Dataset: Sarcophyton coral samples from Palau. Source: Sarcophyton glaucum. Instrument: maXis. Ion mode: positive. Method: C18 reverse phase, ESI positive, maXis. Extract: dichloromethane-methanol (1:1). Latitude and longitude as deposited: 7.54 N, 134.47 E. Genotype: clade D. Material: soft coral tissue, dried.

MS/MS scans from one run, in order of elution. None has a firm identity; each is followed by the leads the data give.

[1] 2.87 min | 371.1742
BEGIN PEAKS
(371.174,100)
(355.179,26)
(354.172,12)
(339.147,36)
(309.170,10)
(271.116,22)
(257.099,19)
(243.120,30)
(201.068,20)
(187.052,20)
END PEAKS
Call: Precursor loses CH4O to 339.147.

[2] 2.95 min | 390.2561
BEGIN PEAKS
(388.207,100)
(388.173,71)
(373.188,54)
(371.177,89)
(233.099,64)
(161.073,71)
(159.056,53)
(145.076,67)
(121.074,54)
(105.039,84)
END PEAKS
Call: Not annotated.

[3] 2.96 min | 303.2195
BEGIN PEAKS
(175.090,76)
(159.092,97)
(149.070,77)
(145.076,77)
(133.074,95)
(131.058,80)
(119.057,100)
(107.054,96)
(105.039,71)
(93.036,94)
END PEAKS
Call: No annotation.

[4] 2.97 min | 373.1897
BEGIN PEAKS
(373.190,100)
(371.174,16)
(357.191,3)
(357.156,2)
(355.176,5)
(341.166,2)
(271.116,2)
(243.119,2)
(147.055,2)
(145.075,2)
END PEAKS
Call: Not annotated.

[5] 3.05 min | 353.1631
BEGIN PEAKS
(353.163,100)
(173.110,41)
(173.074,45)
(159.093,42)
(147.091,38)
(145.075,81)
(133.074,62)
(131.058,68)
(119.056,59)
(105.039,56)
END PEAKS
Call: Unknown.

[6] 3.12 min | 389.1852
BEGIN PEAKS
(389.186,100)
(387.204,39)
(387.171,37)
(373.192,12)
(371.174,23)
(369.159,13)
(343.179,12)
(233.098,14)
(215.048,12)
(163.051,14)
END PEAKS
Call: Precursor loses H2O to 371.174, CH2O2 to 343.179.

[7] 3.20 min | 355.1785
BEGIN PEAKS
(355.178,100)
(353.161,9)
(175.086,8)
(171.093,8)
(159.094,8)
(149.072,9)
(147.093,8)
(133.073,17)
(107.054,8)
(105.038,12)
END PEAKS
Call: Unassigned.

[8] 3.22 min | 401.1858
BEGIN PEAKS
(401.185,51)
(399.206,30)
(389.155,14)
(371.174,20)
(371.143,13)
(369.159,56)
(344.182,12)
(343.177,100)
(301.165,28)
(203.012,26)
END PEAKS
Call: Precursor loses CH2O to 371.174, CH4O to 369.159.

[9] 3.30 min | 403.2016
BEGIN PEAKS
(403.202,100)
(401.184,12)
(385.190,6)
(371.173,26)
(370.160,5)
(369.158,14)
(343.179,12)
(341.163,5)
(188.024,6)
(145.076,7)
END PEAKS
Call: Precursor loses H2O to 385.190, C2H4O2 to 343.179.

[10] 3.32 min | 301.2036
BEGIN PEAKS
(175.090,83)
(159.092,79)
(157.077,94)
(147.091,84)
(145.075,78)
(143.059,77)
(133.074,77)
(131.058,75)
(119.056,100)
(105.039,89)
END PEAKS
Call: Unknown.

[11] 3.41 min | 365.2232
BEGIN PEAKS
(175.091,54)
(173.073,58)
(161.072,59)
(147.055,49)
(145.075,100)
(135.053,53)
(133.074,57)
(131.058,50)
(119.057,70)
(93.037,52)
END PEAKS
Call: Not annotated.

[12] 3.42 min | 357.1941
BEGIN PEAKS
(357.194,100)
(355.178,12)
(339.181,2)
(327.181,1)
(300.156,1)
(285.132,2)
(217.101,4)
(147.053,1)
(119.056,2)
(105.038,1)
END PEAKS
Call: Formula candidates: C17H30N2O4P+ 0.43.

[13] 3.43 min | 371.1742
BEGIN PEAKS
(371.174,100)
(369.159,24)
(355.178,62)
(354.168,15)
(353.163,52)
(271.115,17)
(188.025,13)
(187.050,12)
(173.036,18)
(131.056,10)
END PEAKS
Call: Precursor loses H2O to 353.163.

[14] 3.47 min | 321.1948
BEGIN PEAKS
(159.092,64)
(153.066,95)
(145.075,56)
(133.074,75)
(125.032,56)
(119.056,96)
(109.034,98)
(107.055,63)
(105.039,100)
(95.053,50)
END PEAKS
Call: Unassigned.

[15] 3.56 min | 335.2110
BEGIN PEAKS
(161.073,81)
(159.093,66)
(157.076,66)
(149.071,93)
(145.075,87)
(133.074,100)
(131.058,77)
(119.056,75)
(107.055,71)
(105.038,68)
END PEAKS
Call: Unassigned.
